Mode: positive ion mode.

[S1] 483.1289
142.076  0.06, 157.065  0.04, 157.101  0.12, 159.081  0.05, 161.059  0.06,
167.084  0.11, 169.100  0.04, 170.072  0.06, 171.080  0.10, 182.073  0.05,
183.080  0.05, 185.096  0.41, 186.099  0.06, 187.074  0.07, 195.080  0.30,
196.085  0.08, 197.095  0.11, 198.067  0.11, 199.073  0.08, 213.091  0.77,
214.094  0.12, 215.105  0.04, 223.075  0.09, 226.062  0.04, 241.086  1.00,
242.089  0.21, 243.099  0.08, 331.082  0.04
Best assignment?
Likely lactucopicrin, C=C1C(=O)OC2C3C(COC(=O)C(=O)O)=CC(=O)C3=C(C)CC(OC(=O)Cc3ccc(O)cc3)C12 or a close isomer (C25H22O10, [M+H]+). (p = 0.80). tR 4.5 min.
Structure candidates for C25H22O10 [M+H]+, most likely first: lactucopicrin, C=C1C(=O)OC2C3C(COC(=O)C(=O)O)=CC(=O)C3=C(C)CC(OC(=O)Cc3ccc(O)cc3)C12: 0.48 | not listed: 0.52
Peaks: 157.101 = C12H13+ | 159.081 = C11H11O+ | 161.059 = C10H9O2+ | 167.084 = C13H11+ | 171.080 = C12H11O+ | 183.080 = C13H11O+ | 185.096 = C13H13O+ | 187.074 = C12H11O2+ | 195.080 = C14H11O+ | 197.095 = C14H13O+ | 198.067 = C13H10O2+• | 213.091 = C14H13O2+ | 215.105 = C14H15O2+ | 223.075 = C15H11O2+ | 241.086 = C15H13O3+ | 331.082 = C17H15O7+

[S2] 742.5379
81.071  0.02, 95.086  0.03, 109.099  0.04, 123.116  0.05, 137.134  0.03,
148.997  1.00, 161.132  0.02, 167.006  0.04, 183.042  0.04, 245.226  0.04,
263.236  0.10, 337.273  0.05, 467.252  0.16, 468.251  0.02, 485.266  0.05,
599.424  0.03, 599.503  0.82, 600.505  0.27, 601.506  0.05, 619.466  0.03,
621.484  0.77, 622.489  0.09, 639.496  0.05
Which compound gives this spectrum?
Composition C41H77NO8P+; not identified further. (p = 0.91). tR 11.1 min.
Structure candidates for C41H73O8P [M+NH4]+, most likely first: CCCCCC=CCC=CCCCCCCCC(=O)OCC(COP(=O)(O)OCC)OC(=O)CCCCCCCC=CCC=CCCCCC: 0.30 | CCCC=CCC=CCCCCCCCC(=O)OCC(COP(=O)(O)OCC)OC(=O)CCCCCCCCCC=CCC=CCCCCC: 0.03 | not listed: 0.67
Peaks: 123.116 = C9H15+ | 263.236 = C18H31O+ | 337.273 = C21H37O3+ | 485.266 = C25H42O7P+ | 599.503 = C39H67O4+ | 621.484 = C34H70O7P+

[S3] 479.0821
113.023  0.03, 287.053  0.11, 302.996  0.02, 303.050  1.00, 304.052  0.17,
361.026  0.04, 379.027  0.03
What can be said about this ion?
Likely Quercetin-3-O-glucuronide, O=C(O)C1OC(Oc2c(-c3ccc(O)c(O)c3)oc3cc(O)cc(O)c3c2=O)C(O)C(O)C1O or a close isomer (C21H18O13, [M+H]+). (p = 0.83). tR 3.8 min.
Structure candidates for C21H18O13 [M+H]+, most likely first: Quercetin-3-O-glucuronide, O=C(O)C1OC(Oc2c(-c3ccc(O)c(O)c3)oc3cc(O)cc(O)c3c2=O)C(O)C(O)C1O: 0.83 | not listed: 0.17
Peaks: 287.053 = C15H11O6+ | 303.050 = C15H11O7+

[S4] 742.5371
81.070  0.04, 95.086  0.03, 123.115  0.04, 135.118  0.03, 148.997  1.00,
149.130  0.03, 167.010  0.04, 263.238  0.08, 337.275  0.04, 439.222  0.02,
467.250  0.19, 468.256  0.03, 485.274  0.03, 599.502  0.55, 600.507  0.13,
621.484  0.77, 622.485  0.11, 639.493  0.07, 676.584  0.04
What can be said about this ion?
Composition C41H77NO8P+; not identified further. (p = 0.91). tR 12.3 min.
Structure candidates for C41H73O8P [M+NH4]+, most likely first: CCCCCC=CCC=CCCCCCCCC(=O)OCC(COP(=O)(O)OCC)OC(=O)CCCCCCCC=CCC=CCCCCC: 0.30 | CCCC=CCC=CCCCCCCCC(=O)OCC(COP(=O)(O)OCC)OC(=O)CCCCCCCCCC=CCC=CCCCCC: 0.03 | not listed: 0.67
Peaks: 167.010 = C4H8O5P+ | 263.238 = C18H31O+ | 599.502 = C39H67O4+ | 621.484 = C34H70O7P+ | 622.485 = C40H64NO4+

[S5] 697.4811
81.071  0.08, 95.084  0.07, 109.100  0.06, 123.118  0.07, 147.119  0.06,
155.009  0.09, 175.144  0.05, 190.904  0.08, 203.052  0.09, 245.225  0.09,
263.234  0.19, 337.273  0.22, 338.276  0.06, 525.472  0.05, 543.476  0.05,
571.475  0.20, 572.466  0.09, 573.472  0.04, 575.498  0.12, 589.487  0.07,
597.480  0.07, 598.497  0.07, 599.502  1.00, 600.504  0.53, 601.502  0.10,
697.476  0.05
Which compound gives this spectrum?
A weak lead: PA 36:4, C39H69O8P, [M+H]+. (p = 0.58). tR 10.5 min.
Peaks: 81.071 = C6H9+ | 123.118 = C9H15+ | 245.225 = C18H29+ | 337.273 = C21H37O3+ | 543.476 = C36H63O3+ | 571.475 = C37H63O4+ | 599.502 = C39H67O4+ | 697.476 = C39H70O8P+ precursor

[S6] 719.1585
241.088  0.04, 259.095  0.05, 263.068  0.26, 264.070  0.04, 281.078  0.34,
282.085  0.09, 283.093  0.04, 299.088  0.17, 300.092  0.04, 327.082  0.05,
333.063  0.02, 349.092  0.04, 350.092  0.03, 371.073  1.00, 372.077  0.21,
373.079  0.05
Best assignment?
Likely formula C17H16O8 ([2M+Na]+, ion C34H32NaO16+). Another ion of the same compound would help confirm this. (p = 0.83). tR 3.1 min.
Peaks: 281.078 = C15H14NaO4+ | 299.088 = C15H16NaO5+ | 349.092 = C17H17O8+

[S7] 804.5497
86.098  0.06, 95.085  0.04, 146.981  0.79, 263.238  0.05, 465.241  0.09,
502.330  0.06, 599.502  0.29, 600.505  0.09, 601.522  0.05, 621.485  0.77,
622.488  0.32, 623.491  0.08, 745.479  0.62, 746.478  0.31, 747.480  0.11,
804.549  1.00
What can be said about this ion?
A weak lead: PC 36:4, C44H80NO8P, [M+Na]+. (p = 0.59). tR 9.7 min.
Peaks: 95.085 = C7H11+ | 146.981 = C2H5NaO4P+ | 263.238 = C18H31O+ | 465.241 = C25H38O6P+ | 745.479 = C41H71NaO8P+ | 804.549 = C44H80NNaO8P+ precursor

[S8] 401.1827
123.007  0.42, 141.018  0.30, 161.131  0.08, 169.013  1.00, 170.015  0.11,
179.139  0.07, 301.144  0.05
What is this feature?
Tentative formulas, best first: C18H30N2O6P+ (100% of fragment height). tR 4.5 min.

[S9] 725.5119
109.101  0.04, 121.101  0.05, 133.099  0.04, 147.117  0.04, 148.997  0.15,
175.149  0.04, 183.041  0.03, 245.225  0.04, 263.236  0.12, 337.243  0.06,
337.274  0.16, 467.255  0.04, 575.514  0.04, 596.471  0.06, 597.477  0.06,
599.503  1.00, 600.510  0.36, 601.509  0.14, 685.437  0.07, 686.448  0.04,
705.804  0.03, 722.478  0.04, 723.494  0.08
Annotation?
Likely formula C41H73O8P ([M+H]+, ion C41H74O8P+). (p = 0.95). tR 12.1 min.
Structure candidates for C41H73O8P [M+H]+, most likely first: CCCCCC=CCC=CCCCCCCCC(=O)OCC(COP(=O)(O)OCC)OC(=O)CCCCCCCC=CCC=CCCCCC: 0.30 | CCC=CCC=CCC=CCCCCCCCCCC(=O)OC(COC(=O)CCCCCCCC=CCCCCCC)COP(=O)(O)OCC: 0.15 | not listed: 0.55
Peaks: 109.101 = C8H13+ | 121.101 = C9H13+ | 245.225 = C18H29+ | 263.236 = C18H31O+ | 337.274 = C21H37O3+ | 467.255 = C25H40O6P+ | 599.503 = C39H67O4+ | 600.510 = C39H68O4+•

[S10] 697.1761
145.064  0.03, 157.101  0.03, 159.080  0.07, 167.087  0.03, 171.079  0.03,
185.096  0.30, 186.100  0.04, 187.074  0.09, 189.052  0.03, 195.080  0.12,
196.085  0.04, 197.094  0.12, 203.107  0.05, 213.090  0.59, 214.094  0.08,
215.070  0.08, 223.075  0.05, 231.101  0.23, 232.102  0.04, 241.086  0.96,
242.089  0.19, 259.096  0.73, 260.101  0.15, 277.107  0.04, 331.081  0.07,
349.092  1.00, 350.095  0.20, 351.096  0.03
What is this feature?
Ion formula probably C34H33O16+. Another ion of the same compound would help confirm this. (p = 0.67). tR 3.0 min.
Peaks: 159.080 = C11H11O+ | 185.096 = C13H13O+ | 187.074 = C12H11O2+ | 195.080 = C14H11O+ | 203.107 = C13H15O2+ | 213.090 = C14H13O2+ | 215.070 = C13H11O3+ | 223.075 = C15H11O2+ | 231.101 = C14H15O3+ | 241.086 = C15H13O3+ | 259.096 = C15H15O4+ | 277.107 = C15H17O5+ | 331.081 = C17H15O7+ | 349.092 = C17H17O8+

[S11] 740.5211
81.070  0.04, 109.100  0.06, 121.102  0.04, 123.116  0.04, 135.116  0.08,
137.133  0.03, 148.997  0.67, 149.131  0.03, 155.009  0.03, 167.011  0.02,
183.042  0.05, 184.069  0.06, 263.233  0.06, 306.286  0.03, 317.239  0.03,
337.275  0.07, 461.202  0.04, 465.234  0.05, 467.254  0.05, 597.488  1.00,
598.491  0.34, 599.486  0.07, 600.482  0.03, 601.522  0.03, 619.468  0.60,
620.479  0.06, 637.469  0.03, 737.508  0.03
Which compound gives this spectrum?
Ion formula probably C41H75NO8P+. (p = 0.88). tR 10.6 min.
Peaks: 109.100 = C8H13+ | 135.116 = C10H15+ | 183.042 = C5H12O5P+ | 337.275 = C21H37O3+ | 467.254 = C25H40O6P+ | 619.468 = C34H68O7P+ | 620.479 = C37H67NO4P+

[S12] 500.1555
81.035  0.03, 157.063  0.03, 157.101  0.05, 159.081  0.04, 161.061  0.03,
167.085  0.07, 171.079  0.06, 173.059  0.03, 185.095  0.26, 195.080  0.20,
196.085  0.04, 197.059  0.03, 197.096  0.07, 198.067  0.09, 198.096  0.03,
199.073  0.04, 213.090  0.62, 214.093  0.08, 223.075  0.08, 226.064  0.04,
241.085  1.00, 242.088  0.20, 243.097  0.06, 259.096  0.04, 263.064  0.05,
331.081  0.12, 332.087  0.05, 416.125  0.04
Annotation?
Tentatively lactucopicrin, C=C1C(=O)OC2C3C(COC(=O)C(=O)O)=CC(=O)C3=C(C)CC(OC(=O)Cc3ccc(O)cc3)C12 or a related isomer (C25H22O10, [M+NH4]+). (p = 0.61). tR 4.5 min.
Structure candidates for C25H22O10 [M+NH4]+, most likely first: lactucopicrin, C=C1C(=O)OC2C3C(COC(=O)C(=O)O)=CC(=O)C3=C(C)CC(OC(=O)Cc3ccc(O)cc3)C12: 0.18 | not listed: 0.82
Peaks: 157.101 = C12H13+ | 167.085 = C13H11+ | 185.095 = C13H13O+ | 195.080 = C14H11O+ | 197.096 = C14H13O+ | 213.090 = C14H13O2+ | 223.075 = C15H11O2+ | 241.085 = C15H13O3+ | 331.081 = C17H15O7+

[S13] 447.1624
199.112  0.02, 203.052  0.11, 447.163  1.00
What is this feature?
Likely formula C21H28O9 ([M+Na]+, ion C21H28NaO9+). Another ion of the same compound would help confirm this. (p = 0.91). tR 4.0 min.
Peaks: 199.112 = C14H15O+ | 203.052 = C6H12NaO6+ | 447.163 = C21H28NaO9+ precursor

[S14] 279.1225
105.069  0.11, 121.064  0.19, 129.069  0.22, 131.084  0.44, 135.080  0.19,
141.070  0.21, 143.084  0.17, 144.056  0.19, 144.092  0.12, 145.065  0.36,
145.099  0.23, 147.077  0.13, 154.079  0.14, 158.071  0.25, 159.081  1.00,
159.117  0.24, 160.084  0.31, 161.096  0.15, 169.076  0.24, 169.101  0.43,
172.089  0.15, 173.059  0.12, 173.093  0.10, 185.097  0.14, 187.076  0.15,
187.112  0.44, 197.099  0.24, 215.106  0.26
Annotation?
[M+H]+ of C15H18O5; best candidate, uncertain: 11-B,13-Dihydro-lactucin, CC1=C2C(=O)C=C(CO)C2C2OC(=O)C(C)C2C(O)C1. (p = 0.51). tR 2.9 min.
Structure candidates for C15H18O5 [M+H]+, most likely first: 11-B,13-Dihydro-lactucin, CC1=C2C(=O)C=C(CO)C2C2OC(=O)C(C)C2C(O)C1: 0.51 | CC1=CC(=O)C2=C(CO)CC(O)C3C(C)C(=O)OC3C12: 0.04 | not listed: 0.45
Peaks: 105.069 = C8H9+ | 121.064 = C8H9O+ | 129.069 = C10H9+ | 135.080 = C9H11O+ | 141.070 = C11H9+ | 143.084 = C11H11+ | 144.056 = C10H8O+• | 144.092 = C11H12+• | 145.065 = C10H9O+ | 158.071 = C11H10O+• | 159.081 = C11H11O+ | 159.117 = C12H15+ | 161.096 = C11H13O+ | 169.101 = C13H13+ | 173.059 = C11H9O2+ | 185.097 = C13H13O+ | 187.076 = C12H11O2+ | 187.112 = C13H15O+ | 215.106 = C14H15O2+

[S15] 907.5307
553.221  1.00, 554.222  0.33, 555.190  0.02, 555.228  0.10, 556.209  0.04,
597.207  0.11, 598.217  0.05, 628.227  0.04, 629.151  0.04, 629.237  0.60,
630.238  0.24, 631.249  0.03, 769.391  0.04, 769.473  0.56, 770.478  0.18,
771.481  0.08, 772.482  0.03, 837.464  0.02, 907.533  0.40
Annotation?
Ion formula probably C55H72N4NaO6+. (p = 0.72). tR 12.9 min.
Structure candidates for C55H72N4O6 [M+Na]+, most likely first: Pheophytin-b, C=Cc1c(C)c2cc3nc(c4c5[nH]c(cc6nc(cc1[nH]2)C(C=O)=C6CC)c(C)c5C(=O)C4C(=O)OC)C(CCC(=O)OCC=C(C)CCCC(C)CCCC(C)CCCC(C)C)C3C: 0.23 | C=CC1=C(C)C2=NC1=CC1=NC(=CC3=NC4=C(C5=NC(=C2)C(C)C5CC(O)C(=O)OCC=C(C)CCCC(C)CCCC(C)CCCC(C)C)C(C(=O)OC)C(=O)C4=C3C)C(CC)=C1C: 0.04 | not listed: 0.73
Peaks: 597.207 = C34H30N4NaO5+ | 907.533 = C55H72N4NaO6+ precursor

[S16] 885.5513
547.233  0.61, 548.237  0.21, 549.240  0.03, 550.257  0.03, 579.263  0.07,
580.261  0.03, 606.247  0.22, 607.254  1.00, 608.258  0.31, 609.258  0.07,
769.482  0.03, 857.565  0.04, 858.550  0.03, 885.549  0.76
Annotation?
Likely formula C55H72N4O6 ([M+H]+, ion C55H73N4O6+). (p = 0.90). tR 12.9 min.
Structure candidates for C55H72N4O6 [M+H]+, most likely first: C=CC1=C(C)C2=NC1=CC1=NC(=C(CC)C1=CO)C=c1[nH]c3c(c1C)C(=O)C(C(=O)OC)C=3C1=NC(=C2)C(C)C1CCC(=O)OCC=C(C)CCCC(C)CCCC(C)CCCC(C)C: 0.30 | C=CC1=C(C)C2=NC1=CC1=NC(=CC3=NC4=C(C5=NC(=C2)C(C)C5CCC(=O)OCC=C(C)CCCC(C)CCCC(C)CCCC(C)C)C(O)(C(=O)OC)C(=O)C4=C3C)C(CC)=C1C: 0.07 | C=CC1=C2C=C3N=C(C=c4[nH]c5c(c4C)C(=O)C(C(=O)OC)C=5C4=NC(=CC(=N2)C1=CO)C(C)C4CCC(=O)OCC=C(C)CCCC(C)CCCC(C)CCCC(C)C)C(CC)=C3C: 0.04 | not listed: 0.59
Peaks: 547.233 = C33H31N4O4+ | 579.263 = C34H35N4O5+ | 606.247 = C35H34N4O6+• | 607.254 = C35H35N4O6+ | 885.549 = C55H73N4O6+ precursor

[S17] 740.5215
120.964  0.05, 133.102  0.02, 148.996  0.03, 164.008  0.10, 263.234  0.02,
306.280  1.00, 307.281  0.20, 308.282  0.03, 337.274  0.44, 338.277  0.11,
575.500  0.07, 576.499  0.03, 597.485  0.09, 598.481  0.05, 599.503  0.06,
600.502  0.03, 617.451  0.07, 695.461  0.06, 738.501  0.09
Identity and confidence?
Likely LNAPE 18:2/N-18:2, CCCCCC=CCC=CCCCCCCCC(=O)NCCOP(=O)(O)OCC(O)COC(=O)CCCCCCCC=CCC=CCCCCC or a close isomer (C41H74NO8P, [M+H]+). (p = 0.70). tR 9.5 min.
Structure candidates for C41H74NO8P [M+H]+, most likely first: LNAPE 18:2/N-18:2, CCCCCC=CCC=CCCCCCCCC(=O)NCCOP(=O)(O)OCC(O)COC(=O)CCCCCCCC=CCC=CCCCCC: 0.70 | not listed: 0.30
Peaks: 306.280 = C20H36NO+ | 337.274 = C21H37O3+ | 575.500 = C37H67O4+ | 599.503 = C39H67O4+ | 617.451 = C34H66O7P+ | 695.461 = C39H68O8P+

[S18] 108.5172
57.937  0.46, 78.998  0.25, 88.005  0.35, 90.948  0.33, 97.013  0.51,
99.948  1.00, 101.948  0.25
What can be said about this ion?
Reads as inorganic or metal-containing ion. This scan alone may not settle the call. (p = 0.76). tR 13.2 min.

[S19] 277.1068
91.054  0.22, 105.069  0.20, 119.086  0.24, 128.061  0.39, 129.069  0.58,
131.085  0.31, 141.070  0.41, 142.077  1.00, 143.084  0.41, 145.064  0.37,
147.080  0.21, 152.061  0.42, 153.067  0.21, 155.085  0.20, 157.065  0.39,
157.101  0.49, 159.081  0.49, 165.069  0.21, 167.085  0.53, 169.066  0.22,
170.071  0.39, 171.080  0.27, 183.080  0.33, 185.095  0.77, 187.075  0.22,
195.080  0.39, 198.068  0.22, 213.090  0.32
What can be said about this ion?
Tentatively Lactucin, C=C1C(=O)OC2C3C(CO)=CC(=O)C3=C(C)CC(O)C12 or a related isomer (C15H16O5, [M+H]+). (p = 0.52). tR 3.3 min.
Structure candidates for C15H16O5 [M+H]+, most likely first: Lactucin, C=C1C(=O)OC2C3C(CO)=CC(=O)C3=C(C)CC(O)C12: 0.26 | not listed: 0.74
Peaks: 91.054 = C7H7+ | 105.069 = C8H9+ | 119.086 = C9H11+ | 128.061 = C10H8+• | 129.069 = C10H9+ | 131.085 = C10H11+ | 141.070 = C11H9+ | 142.077 = C11H10+• | 145.064 = C10H9O+ | 147.080 = C10H11O+ | 152.061 = C12H8+• | 155.085 = C12H11+ | 157.065 = C11H9O+ | 157.101 = C12H13+ | 159.081 = C11H11O+ | 165.069 = C13H9+ | 167.085 = C13H11+ | 171.080 = C12H11O+ | 183.080 = C13H11O+ | 185.095 = C13H13O+ | 187.075 = C12H11O2+ | 195.080 = C14H11O+ | 198.068 = C13H10O2+• | 213.090 = C14H13O2+

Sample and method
Source given for the study: food metagenome
Mass spectrometer: maXis
Preparation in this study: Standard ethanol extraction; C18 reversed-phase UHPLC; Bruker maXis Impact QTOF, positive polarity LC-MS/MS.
Material: dandelion green
Extract: ethanol
Method: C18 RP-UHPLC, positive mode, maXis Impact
Dataset: GFOP - Food - Plate20 fruit/veg
